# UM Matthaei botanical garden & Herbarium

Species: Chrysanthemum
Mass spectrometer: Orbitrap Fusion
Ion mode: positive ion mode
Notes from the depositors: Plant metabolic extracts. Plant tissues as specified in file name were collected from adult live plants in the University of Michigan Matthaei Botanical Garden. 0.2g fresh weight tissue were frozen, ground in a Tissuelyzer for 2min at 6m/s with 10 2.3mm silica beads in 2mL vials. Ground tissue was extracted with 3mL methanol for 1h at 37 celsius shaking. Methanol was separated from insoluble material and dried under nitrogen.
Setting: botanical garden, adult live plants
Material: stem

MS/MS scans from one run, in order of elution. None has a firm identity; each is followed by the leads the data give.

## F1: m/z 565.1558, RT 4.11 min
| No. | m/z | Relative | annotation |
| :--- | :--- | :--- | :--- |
| 1 | 307.0597 | 249 | C18H11O5+ |
| 2 | 325.0705 | 536 | C18H13O6+ |
| 3 | 337.0703 | 399 | C19H13O6+ |
| 4 | 349.0705 | 248 |  |
| 5 | 355.0810 | 238 | C19H15O7+ |
| 6 | 379.0813 | 999 |  |
| 7 | 391.0813 | 345 |  |
| 8 | 397.0919 | 890 | C21H17O8+ |
| 9 | 409.0925 | 566 |  |
| 10 | 421.0921 | 382 | C23H17O8+ |
| 11 | 427.1033 | 480 | C22H19O9+ |
| 12 | 433.0920 | 247 | C24H17O8+ |
| 13 | 439.1029 | 315 | C23H19O9+ |
| 14 | 445.1117 | 330 | C22H21O10+ |
| 15 | 451.1029 | 420 | C24H19O9+ |
| 16 | 457.1138 | 499 | C23H21O10+ |
| 17 | 469.1142 | 446 | C24H21O10+ (loss of C2H8O4) |
| 18 | 481.1133 | 336 | C25H21O10+ (loss of CH8O4) |
| 19 | 493.1130 | 311 | C26H21O10+ (loss of H8O4) |
| 20 | 511.1241 | 454 | C26H23O11+ (loss of 3 H2O) |
| 21 | 529.1344 | 425 | C26H25O12+ (loss of 2 H2O) |
| 22 | 547.1445 | 230 | C26H27O13+ (loss of H2O) |
-> Ion formula C26H29O14+; adduct and structure open. Class: Flavonoids.

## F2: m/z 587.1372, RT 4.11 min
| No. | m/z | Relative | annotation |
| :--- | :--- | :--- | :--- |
| 1 | 80.8766 | 59 |  |
| 2 | 83.1112 | 52 |  |
| 3 | 234.1571 | 58 |  |
| 4 | 437.0884 | 79 |  |
| 5 | 467.0957 | 135 |  |
| 6 | 479.0962 | 212 |  |
| 7 | 497.1064 | 256 |  |
| 8 | 509.1076 | 158 |  |
| 9 | 509.7325 | 63 |  |
| 10 | 527.1163 | 70 | C24H24NaO12+ (loss of C2H4O2) |
| 11 | 551.1152 | 298 |  |
| 12 | 569.1271 | 925 | C26H26NaO13+ (loss of H2O) |
| 13 | 587.1375 | 999 | precursor |
-> Tentatively Schaftoside, O=c1cc(-c2ccc(O)cc2)oc2c(C3OCC(O)C(O)C3O)c(O)c(C3OC(CO)C(O)C(O)C3O)c(O)c12 (C26H28O14, [M+Na]+). Class: Flavonoids.
Structure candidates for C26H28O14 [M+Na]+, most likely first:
Schaftoside, O=c1cc(-c2ccc(O)cc2)oc2c(C3OCC(O)C(O)C3O)c(O)c(C3OC(CO)C(O)C(O)C3O)c(O)c12, p=61%
Isoschaftoside, O=c1cc(-c2ccc(O)cc2)oc2c(C3OC(CO)C(O)C(O)C3O)c(O)c(C3OCC(O)C(O)C3O)c(O)c12, p=11%
COc1ccc(-c2cc(=O)c3c(O)c(C4OCC(O)C(O)C4O)c(O)c(C4OCC(O)C(O)C4O)c3o2)cc1O, p=3%
none of these, p=25%

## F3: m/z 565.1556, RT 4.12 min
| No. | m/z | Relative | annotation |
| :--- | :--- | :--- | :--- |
| 1 | 325.0707 | 539 | C18H13O6+ |
| 2 | 337.0714 | 374 | C19H13O6+ |
| 3 | 349.0720 | 314 |  |
| 4 | 355.0805 | 237 | C19H15O7+ |
| 5 | 367.0809 | 259 | C20H15O7+ |
| 6 | 379.0818 | 999 |  |
| 7 | 391.0818 | 392 |  |
| 8 | 397.0922 | 662 | C21H17O8+ |
| 9 | 409.0919 | 720 |  |
| 10 | 421.0913 | 293 | C23H17O8+ |
| 11 | 427.1033 | 685 | C22H19O9+ |
| 12 | 433.0924 | 235 | C24H17O8+ |
| 13 | 439.1014 | 274 | C23H19O9+ |
| 14 | 445.1057 | 219 |  |
| 15 | 451.1017 | 361 | C24H19O9+ |
| 16 | 457.1131 | 291 | C23H21O10+ |
| 17 | 469.1138 | 318 | C24H21O10+ (loss of C2H8O4) |
| 18 | 481.1125 | 319 | C25H21O10+ (loss of CH8O4) |
| 19 | 493.1116 | 369 | C26H21O10+ (loss of H8O4) |
| 20 | 499.1220 | 216 | C25H23O11+ (loss of CH6O3) |
| 21 | 511.1243 | 493 | C26H23O11+ (loss of 3 H2O) |
| 22 | 529.1337 | 338 | C26H25O12+ (loss of 2 H2O) |
-> Ion formula C26H29O14+; adduct and structure open. Class: Flavonoids.

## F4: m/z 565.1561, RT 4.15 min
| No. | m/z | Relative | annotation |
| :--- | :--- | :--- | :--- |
| 1 | 283.0605 | 271 | C16H11O5+ |
| 2 | 313.0709 | 304 | C17H13O6+ |
| 3 | 325.0684 | 99 |  |
| 4 | 334.8537 | 45 |  |
| 5 | 334.8943 | 50 |  |
| 6 | 337.0711 | 420 | C19H13O6+ |
| 7 | 349.0710 | 146 |  |
| 8 | 367.0817 | 999 | C20H15O7+ |
| 9 | 379.0808 | 168 |  |
| 10 | 385.0920 | 334 | C20H17O8+ |
| 11 | 391.0829 | 77 |  |
| 12 | 397.0946 | 81 |  |
| 13 | 403.0998 | 76 |  |
| 14 | 409.0939 | 121 |  |
| 15 | 427.1025 | 125 | C22H19O9+ |
| 16 | 457.1123 | 50 | C23H21O10+ |
| 17 | 469.1136 | 52 | C24H21O10+ (loss of C2H8O4) |
| 18 | 481.1156 | 41 | C25H21O10+ (loss of CH8O4) |
| 19 | 493.1152 | 51 | C26H21O10+ (loss of H8O4) |
| 20 | 511.1272 | 83 |  |
| 21 | 529.1342 | 66 | C26H25O12+ (loss of 2 H2O) |
| 22 | 547.1452 | 46 | C26H27O13+ (loss of H2O) |
-> [M+H]+ of C26H28O14; a weak lead is O=c1cc(-c2ccc(O)cc2)oc2cc(OC3OC(CO)C(O)C(O)C3O)c(C3OCC(O)C(O)C3O)c(O)c12 or something close to it. Class: Flavonoids.

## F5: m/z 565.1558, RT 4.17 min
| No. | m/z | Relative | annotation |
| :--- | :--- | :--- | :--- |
| 1 | 89.0603 | 194 | C4H9O2+ |
| 2 | 283.0600 | 271 | C16H11O5+ |
| 3 | 313.0714 | 358 | C17H13O6+ |
| 4 | 325.0724 | 208 | C18H13O6+ |
| 5 | 337.0707 | 525 | C19H13O6+ |
| 6 | 349.0704 | 235 |  |
| 7 | 367.0817 | 999 | C20H15O7+ |
| 8 | 379.0812 | 334 |  |
| 9 | 385.0934 | 346 | C20H17O8+ |
| 10 | 391.0827 | 160 |  |
| 11 | 397.0918 | 286 | C21H17O8+ |
| 12 | 409.0915 | 338 |  |
| 13 | 421.0938 | 133 | C23H17O8+ |
| 14 | 427.1027 | 243 | C22H19O9+ |
| 15 | 451.1030 | 133 | C24H19O9+ |
| 16 | 457.1101 | 164 |  |
| 17 | 469.1114 | 162 | C24H21O10+ (loss of C2H8O4) |
| 18 | 493.1137 | 179 | C26H21O10+ (loss of H8O4) |
| 19 | 499.1219 | 128 | C25H23O11+ (loss of CH6O3) |
| 20 | 511.1249 | 210 | C26H23O11+ (loss of 3 H2O) |
| 21 | 529.1389 | 188 |  |
| 22 | 547.1481 | 133 | C26H27O13+ (loss of H2O) |
-> Ion C26H29O14+, likely [M+H]+ of C26H28O14; structure open. This scan alone may not settle the call.
Structure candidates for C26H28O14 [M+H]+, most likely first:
O=c1cc(-c2ccc(O)cc2)oc2c(C3OC(CO)C(O)C(O)C3OC3OCC(O)C(O)C3O)c(O)cc(O)c12, p=27%
Isovitexin 2''-O-arabinoside, O=c1cc(-c2ccc(O)cc2)oc2cc(O)c(C3OC(CO)C(O)C(O)C3OC3OCC(O)C(O)C3O)c(O)c12, p=10%
none of these, p=63%

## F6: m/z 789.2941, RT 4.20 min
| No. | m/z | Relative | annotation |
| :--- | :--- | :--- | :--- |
| 1 | 205.0478 | 289 | C9H10NaO4+ |
| 2 | 351.1051 | 55 | C15H20NaO8+ |
| 3 | 430.1630 | 63 | C23H26O8+• |
| 4 | 522.4550 | 57 |  |
| 5 | 627.2430 | 235 | C31H40NaO12+ |
| 6 | 679.5896 | 70 |  |
| 7 | 789.2933 | 999 | precursor |
-> Ion formula probably C37H50NaO17+.

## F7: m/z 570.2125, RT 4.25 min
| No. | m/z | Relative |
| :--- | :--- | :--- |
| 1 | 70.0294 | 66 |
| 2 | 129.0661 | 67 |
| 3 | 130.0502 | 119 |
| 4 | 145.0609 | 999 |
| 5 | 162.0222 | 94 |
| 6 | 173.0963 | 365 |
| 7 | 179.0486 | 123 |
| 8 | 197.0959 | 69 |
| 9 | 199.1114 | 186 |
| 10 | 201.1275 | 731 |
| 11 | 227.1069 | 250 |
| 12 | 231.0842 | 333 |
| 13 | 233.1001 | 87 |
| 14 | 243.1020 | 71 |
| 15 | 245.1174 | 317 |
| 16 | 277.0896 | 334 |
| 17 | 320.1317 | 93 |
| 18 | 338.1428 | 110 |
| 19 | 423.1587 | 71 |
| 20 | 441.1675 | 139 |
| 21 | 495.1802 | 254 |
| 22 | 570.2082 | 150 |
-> Losses from the precursor: C2H5NO2 to 495.1802. Fragments with one fitting formula: 145.0609 C5H9N2O3+, 130.0502 C5H8NO3+, 129.0661 C5H9N2O2+, 70.0294 C3H4NO+. Formula: undetermined. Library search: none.

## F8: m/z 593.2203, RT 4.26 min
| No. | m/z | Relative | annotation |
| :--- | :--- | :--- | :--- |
| 1 | 149.8934 | 9 |  |
| 2 | 171.2014 | 10 |  |
| 3 | 185.0425 | 10 | C6H10NaO5+ |
| 4 | 201.0373 | 22 | C6H10NaO6+ |
| 5 | 203.0528 | 127 | C6H12NaO6+ |
| 6 | 234.0864 | 111 | C11H15NaO4+• |
| 7 | 235.0940 | 31 | C11H16NaO4+ |
| 8 | 299.1898 | 9 |  |
| 9 | 355.0711 | 11 |  |
| 10 | 381.1162 | 14 | C16H22NaO9+ |
| 11 | 383.1467 | 64 | C20H24NaO6+ |
| 12 | 413.1566 | 14 | C21H26NaO7+ |
| 13 | 431.1690 | 27 | C21H28NaO8+ |
| 14 | 593.2207 | 999 | precursor |
-> [M+Na]+ of C27H38O13; a weak lead is Rourinoside, COc1cc(C(OC2OC(CO)C(O)C(O)C2O)C(CO)Oc2c(OC)cc(CCCO)cc2OC)ccc1O or something close to it. Class: Lignan glycosides.
Structure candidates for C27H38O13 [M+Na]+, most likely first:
Rourinoside, COc1cc(C(OC2OC(CO)C(O)C(O)C2O)C(CO)Oc2c(OC)cc(CCCO)cc2OC)ccc1O, p=42%
none of these, p=58%

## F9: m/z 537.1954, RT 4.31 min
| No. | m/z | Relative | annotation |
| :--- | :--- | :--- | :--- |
| 1 | 82.9193 | 47 |  |
| 2 | 86.9760 | 34 |  |
| 3 | 137.0600 | 67 | C8H9O2+ |
| 4 | 163.9283 | 42 |  |
| 5 | 198.9333 | 42 |  |
| 6 | 232.8671 | 41 |  |
| 7 | 245.0637 | 88 | C8H14NaO7+ |
| 8 | 289.1425 | 40 |  |
| 9 | 300.0625 | 89 |  |
| 10 | 334.8671 | 117 |  |
| 11 | 334.9085 | 67 |  |
| 12 | 393.0844 | 45 |  |
| 13 | 411.0985 | 86 |  |
| 14 | 451.1949 | 144 | C21H32NaO9+ (loss of C3H2O3) |
| 15 | 475.1905 | 59 |  |
| 16 | 483.1185 | 90 |  |
| 17 | 493.2051 | 557 | C23H34NaO10+ (loss of CO2) |
| 18 | 501.1325 | 94 |  |
| 19 | 537.1950 | 999 | precursor |
-> Ion formula probably C24H34NaO12+. This scan alone may not settle the call.

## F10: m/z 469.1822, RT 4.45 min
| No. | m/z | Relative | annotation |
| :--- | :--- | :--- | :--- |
| 1 | 50.0754 | 35 |  |
| 2 | 81.0341 | 102 | C5H5O+ |
| 3 | 83.0497 | 55 | C5H7O+ |
| 4 | 95.9585 | 38 |  |
| 5 | 99.0443 | 51 | C5H7O2+ |
| 6 | 99.8920 | 40 |  |
| 7 | 109.0288 | 125 | C6H5O2+ |
| 8 | 131.9772 | 47 |  |
| 9 | 191.0817 | 683 | C10H11N2O2+ |
| 10 | 243.0847 | 46 |  |
| 11 | 289.1197 | 226 | C15H17N2O4+ |
| 12 | 307.1286 | 999 | C15H19N2O5+ |
| 13 | 325.1396 | 957 | C15H21N2O6+ |
| 14 | 331.1302 | 214 | C17H19N2O5+ |
| 15 | 349.1386 | 132 | C17H21N2O6+ |
| 16 | 371.1625 | 61 | C20H23N2O5+ (loss of CH6O5) |
| 17 | 391.1542 | 50 |  |
| 18 | 397.1371 | 122 | C18H23NO9+• |
| 19 | 415.1498 | 300 | C21H23N2O7+ (loss of 3 H2O) |
| 20 | 416.4557 | 51 |  |
| 21 | 433.1610 | 374 | C21H25N2O8+ (loss of 2 H2O) |
| 22 | 451.1707 | 296 | C21H27N2O9+ (loss of H2O) |
-> Ion formula probably C21H29N2O10+.

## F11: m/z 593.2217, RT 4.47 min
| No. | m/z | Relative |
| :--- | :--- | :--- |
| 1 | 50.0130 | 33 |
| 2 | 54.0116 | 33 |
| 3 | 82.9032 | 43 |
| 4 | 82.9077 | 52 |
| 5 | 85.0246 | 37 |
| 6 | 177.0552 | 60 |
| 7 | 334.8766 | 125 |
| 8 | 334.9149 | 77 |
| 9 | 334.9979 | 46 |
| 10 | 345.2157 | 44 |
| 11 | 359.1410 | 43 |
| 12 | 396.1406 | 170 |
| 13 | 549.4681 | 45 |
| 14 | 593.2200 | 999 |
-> Ion formula C27H38NaO13+; adduct and structure open. This scan alone may not settle the call.

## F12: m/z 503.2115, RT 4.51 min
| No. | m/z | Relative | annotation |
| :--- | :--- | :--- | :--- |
| 1 | 60.0062 | 50 |  |
| 2 | 94.0787 | 67 |  |
| 3 | 119.1028 | 58 |  |
| 4 | 299.0620 | 163 | C9H15O11+ |
| 5 | 403.3983 | 69 |  |
| 6 | 431.1540 | 118 |  |
| 7 | 471.1847 | 999 | C20H32NaO11+ (loss of CH4O) |
| 8 | 485.2015 | 93 | C21H34NaO11+ (loss of H2O) |
| 9 | 503.2096 | 789 | precursor |
-> Ion C21H36NaO12+, likely [M+Na]+ of C21H36O12; structure open. This scan alone may not settle the call.

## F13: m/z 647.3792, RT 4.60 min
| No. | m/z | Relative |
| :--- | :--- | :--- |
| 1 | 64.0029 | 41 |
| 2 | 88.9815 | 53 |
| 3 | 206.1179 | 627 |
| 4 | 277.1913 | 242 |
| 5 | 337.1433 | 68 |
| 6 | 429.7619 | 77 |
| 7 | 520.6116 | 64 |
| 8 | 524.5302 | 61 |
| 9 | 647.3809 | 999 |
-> Ion formula C36H55O10+; adduct and structure open. This scan alone may not settle the call.

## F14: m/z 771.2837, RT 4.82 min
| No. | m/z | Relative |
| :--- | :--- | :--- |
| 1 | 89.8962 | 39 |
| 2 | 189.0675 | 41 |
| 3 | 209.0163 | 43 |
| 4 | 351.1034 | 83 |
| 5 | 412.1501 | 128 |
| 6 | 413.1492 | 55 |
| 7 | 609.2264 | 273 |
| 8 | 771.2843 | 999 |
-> Ion formula C37H48NaO16+; adduct and structure open. This scan alone may not settle the call.

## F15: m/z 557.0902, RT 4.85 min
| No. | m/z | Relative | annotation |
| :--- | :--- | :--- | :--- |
| 1 | 50.9431 | 11 |  |
| 2 | 201.0158 | 12 |  |
| 3 | 231.0159 | 15 |  |
| 4 | 271.0441 | 19 |  |
| 5 | 309.0371 | 999 | C15H10NaO6+ |
| 6 | 471.0901 | 277 | C21H20NaO11+ (loss of C3H2O3) |
| 7 | 513.1002 | 142 | C23H22NaO12+ (loss of CO2) |
| 8 | 539.0842 | 64 |  |
| 9 | 557.0908 | 498 | precursor |
-> [M+Na]+ of C24H22O14; probably Luteolin 7-O-(6''-malonylglucoside), O=C(O)CC(=O)OCC1OC(Oc2cc(O)c3c(=O)cc(-c4ccc(O)c(O)c4)oc3c2)C(O)C(O)C1O or a near isomer.
Structure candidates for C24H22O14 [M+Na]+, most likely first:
Luteolin 7-O-(6''-malonylglucoside), O=C(O)CC(=O)OCC1OC(Oc2cc(O)c3c(=O)cc(-c4ccc(O)c(O)c4)oc3c2)C(O)C(O)C1O, p=19%
none of these, p=81%

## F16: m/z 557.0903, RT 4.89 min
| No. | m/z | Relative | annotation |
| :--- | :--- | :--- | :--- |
| 1 | 51.0160 | 20 |  |
| 2 | 78.1048 | 22 |  |
| 3 | 82.9474 | 23 |  |
| 4 | 163.0389 | 60 | C9H7O3+ |
| 5 | 178.0922 | 24 |  |
| 6 | 309.0370 | 999 | C15H10NaO6+ |
| 7 | 335.0964 | 36 |  |
| 8 | 411.9443 | 28 |  |
| 9 | 471.0908 | 277 | C21H20NaO11+ (loss of C3H2O3) |
| 10 | 513.0991 | 144 | C23H22NaO12+ (loss of CO2) |
| 11 | 539.0827 | 43 | C24H20NaO13+ (loss of H2O) |
| 12 | 557.0904 | 426 | precursor |
-> [M+Na]+ of C24H22O14; probably Luteolin 7-O-(6''-malonylglucoside), O=C(O)CC(=O)OCC1OC(Oc2cc(O)c3c(=O)cc(-c4ccc(O)c(O)c4)oc3c2)C(O)C(O)C1O or a near isomer.
Structure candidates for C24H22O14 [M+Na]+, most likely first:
Luteolin 7-O-(6''-malonylglucoside), O=C(O)CC(=O)OCC1OC(Oc2cc(O)c3c(=O)cc(-c4ccc(O)c(O)c4)oc3c2)C(O)C(O)C1O, p=19%
none of these, p=81%

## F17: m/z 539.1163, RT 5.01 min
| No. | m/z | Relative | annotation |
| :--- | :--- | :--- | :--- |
| 1 | 82.9178 | 66 |  |
| 2 | 82.9241 | 66 |  |
| 3 | 112.0585 | 61 |  |
| 4 | 163.0394 | 121 | C9H7O3+ |
| 5 | 185.0205 | 86 | C9H6NaO3+ |
| 6 | 339.7373 | 63 |  |
| 7 | 359.0736 | 207 | C16H16NaO8+ |
| 8 | 377.0842 | 532 | C16H18NaO9+ |
| 9 | 404.7626 | 70 |  |
| 10 | 539.1177 | 999 | precursor |
-> [M+Na]+ of C25H24O12; probably Isochlorogenic acid A, O=C(C=Cc1ccc(O)c(O)c1)OC1CC(O)(C(=O)O)CC(OC(=O)C=Cc2ccc(O)c(O)c2)C1O or a near isomer. Class: Organooxygen compounds.
Structure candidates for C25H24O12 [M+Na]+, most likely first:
Isochlorogenic acid A, O=C(C=Cc1ccc(O)c(O)c1)OC1CC(O)(C(=O)O)CC(OC(=O)C=Cc2ccc(O)c(O)c2)C1O, p=36%
3,4-di-O-caffeoylquinic acid, O=C(C=Cc1ccc(O)c(O)c1)OC1CC(O)(C(=O)O)CC(O)C1OC(=O)C=Cc1ccc(O)c(O)c1, p=10%
Cynarin, O=C(C=Cc1ccc(O)c(O)c1)OC1CC(OC(=O)C=Cc2ccc(O)c(O)c2)(C(=O)O)CC(O)C1O, p=8%
1,4-Dicaffeoylquinic acid, O=C(C=Cc1ccc(O)c(O)c1)OC1C(O)CC(OC(=O)C=Cc2ccc(O)c(O)c2)(C(=O)O)CC1O, p=4%
none of these, p=42%

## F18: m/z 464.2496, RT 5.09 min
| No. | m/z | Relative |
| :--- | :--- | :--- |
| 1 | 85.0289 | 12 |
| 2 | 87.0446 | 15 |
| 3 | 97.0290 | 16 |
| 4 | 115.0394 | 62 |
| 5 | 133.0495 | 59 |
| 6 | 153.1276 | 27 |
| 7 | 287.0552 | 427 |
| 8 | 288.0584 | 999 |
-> Ion formula C21H38NO10+; adduct and structure open. This scan alone may not settle the call. Some main peaks are unassigned, so the spectrum may be mixed.

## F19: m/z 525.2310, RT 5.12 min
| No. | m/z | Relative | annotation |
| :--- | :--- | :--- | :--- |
| 1 | 56.9382 | 48 |  |
| 2 | 61.8991 | 53 |  |
| 3 | 95.0497 | 254 | C6H7O+ |
| 4 | 134.8672 | 71 |  |
| 5 | 229.1231 | 85 | C15H17O2+ |
| 6 | 243.0478 | 99 | C8H12NaO7+ |
| 7 | 245.0635 | 67 | C8H14NaO7+ |
| 8 | 287.0368 | 436 | C9H12NaO9+ |
| 9 | 289.0536 | 846 | C9H14NaO9+ |
| 10 | 334.9112 | 103 |  |
| 11 | 334.9472 | 177 |  |
| 12 | 389.4677 | 77 |  |
| 13 | 481.2409 | 272 | C23H38NaO9+ (loss of CO2) |
| 14 | 507.2203 | 282 | C24H36NaO10+ (loss of H2O) |
| 15 | 525.2331 | 999 | precursor |
-> Ion C24H38NaO11+, likely [M+Na]+ of C24H38O11; structure open.

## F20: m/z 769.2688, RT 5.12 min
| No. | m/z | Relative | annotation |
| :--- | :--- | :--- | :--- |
| 1 | 351.1025 | 118 | C24H15O3+ |
| 2 | 365.1208 | 89 | C16H22NaO8+ |
| 3 | 410.1346 | 172 |  |
| 4 | 458.9302 | 67 |  |
| 5 | 477.5444 | 74 |  |
| 6 | 600.1275 | 68 |  |
| 7 | 607.2158 | 215 | C31H36NaO11+ |
| 8 | 769.2664 | 999 | precursor |
-> [M+Na]+ of C37H46O16; a weak lead is COc1cc(C2OC(c3cc(OC)c(OC(CO)C(O)c4ccc(OC5OC(CO)C(O)C(O)C5O)c(OC)c4)c(OC)c3)C3COCC23)ccc1O or something close to it.

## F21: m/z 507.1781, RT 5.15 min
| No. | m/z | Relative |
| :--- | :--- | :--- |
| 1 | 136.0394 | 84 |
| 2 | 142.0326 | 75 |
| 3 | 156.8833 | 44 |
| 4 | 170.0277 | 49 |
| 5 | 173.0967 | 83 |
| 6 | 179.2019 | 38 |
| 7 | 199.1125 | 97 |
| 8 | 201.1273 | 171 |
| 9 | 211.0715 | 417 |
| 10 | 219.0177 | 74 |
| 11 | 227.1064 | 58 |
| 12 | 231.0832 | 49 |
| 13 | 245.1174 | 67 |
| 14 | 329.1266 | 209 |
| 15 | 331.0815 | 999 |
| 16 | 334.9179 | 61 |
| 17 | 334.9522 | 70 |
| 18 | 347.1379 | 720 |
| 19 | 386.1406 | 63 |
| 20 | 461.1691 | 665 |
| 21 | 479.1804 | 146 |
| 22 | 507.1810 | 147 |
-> Candidate ion formulas, none certain: C27H27N2O8+, score 0.21. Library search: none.

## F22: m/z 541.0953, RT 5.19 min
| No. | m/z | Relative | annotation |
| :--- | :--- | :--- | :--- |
| 1 | 271.0413 | 17 |  |
| 2 | 287.0364 | 20 |  |
| 3 | 289.0529 | 22 |  |
| 4 | 293.0422 | 999 | C15H10NaO5+ |
| 5 | 362.1253 | 11 |  |
| 6 | 411.1919 | 13 |  |
| 7 | 446.7000 | 10 |  |
| 8 | 455.0956 | 315 | C21H20NaO10+ (loss of C3H2O3) |
| 9 | 497.1047 | 129 | C23H22NaO11+ (loss of CO2) |
| 10 | 497.2286 | 11 |  |
| 11 | 523.0849 | 66 | C24H20NaO12+ (loss of H2O) |
| 12 | 541.0959 | 442 | precursor |
-> [M+Na]+ of C24H22O13; probably O=C(O)CC(=O)OCC1OC(Oc2cc(O)c3c(=O)cc(-c4ccc(O)cc4)oc3c2)C(O)C(O)C1O or a near isomer.
Structure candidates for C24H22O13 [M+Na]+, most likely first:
O=C(O)CC(=O)OCC1OC(Oc2cc(O)c3c(=O)cc(-c4ccc(O)cc4)oc3c2)C(O)C(O)C1O, p=16%
Malonylgenistin, O=C(O)CC(=O)OCC1OC(Oc2cc(O)c3c(=O)c(-c4ccc(O)cc4)coc3c2)C(O)C(O)C1O, p=6%
none of these, p=78%
